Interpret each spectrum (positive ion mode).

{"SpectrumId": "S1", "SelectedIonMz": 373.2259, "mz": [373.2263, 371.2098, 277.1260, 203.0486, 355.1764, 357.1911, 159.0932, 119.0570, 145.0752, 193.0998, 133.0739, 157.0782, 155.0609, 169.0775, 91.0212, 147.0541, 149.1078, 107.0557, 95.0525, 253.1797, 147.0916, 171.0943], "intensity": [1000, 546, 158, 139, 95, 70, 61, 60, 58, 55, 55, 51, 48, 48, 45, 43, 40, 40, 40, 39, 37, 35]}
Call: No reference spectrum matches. No formula scored well. Fragments with one fitting formula: 155.0609 C10H7N2+, 149.1078 C9H13N2+. Elutes at 5.1 min.

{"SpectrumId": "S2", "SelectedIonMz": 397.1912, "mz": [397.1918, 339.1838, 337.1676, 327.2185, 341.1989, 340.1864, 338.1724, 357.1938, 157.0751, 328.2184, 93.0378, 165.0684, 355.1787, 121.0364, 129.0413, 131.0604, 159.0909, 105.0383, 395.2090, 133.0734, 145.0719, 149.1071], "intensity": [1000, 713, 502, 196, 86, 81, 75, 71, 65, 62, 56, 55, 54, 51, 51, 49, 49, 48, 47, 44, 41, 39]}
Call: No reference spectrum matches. No formula scored well. Fragments with one fitting formula: 149.1071 C9H13N2+, 131.0604 C8H7N2+. Elutes at 5.1 min.

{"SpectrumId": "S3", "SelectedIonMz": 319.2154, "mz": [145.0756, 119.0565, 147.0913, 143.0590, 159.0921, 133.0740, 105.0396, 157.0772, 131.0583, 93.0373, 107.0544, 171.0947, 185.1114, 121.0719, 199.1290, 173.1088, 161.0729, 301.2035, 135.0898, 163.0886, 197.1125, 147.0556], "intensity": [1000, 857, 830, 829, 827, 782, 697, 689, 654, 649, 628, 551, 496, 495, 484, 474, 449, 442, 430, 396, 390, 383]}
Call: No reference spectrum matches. No formula scored well. Mass differences fit H2O to 301.2035. Fragments with one fitting formula: 159.0921 C10H11N2+, 145.0756 C9H9N2+. Elutes at 5.1 min.

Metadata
Organism or sample type: Sarcophyton glaucum
Acquired on: maXis
Extract: dichloromethane-methanol (1:1)
Material: soft coral crude extract
Setting: Wonder Channel
Strain: S. glaucum clade F
Method: C18 reverse phase, ESI positive, maXis
Latitude and longitude as deposited: 7.18 N, 134.36 E
Dataset: Sarcophyton coral samples from Palau
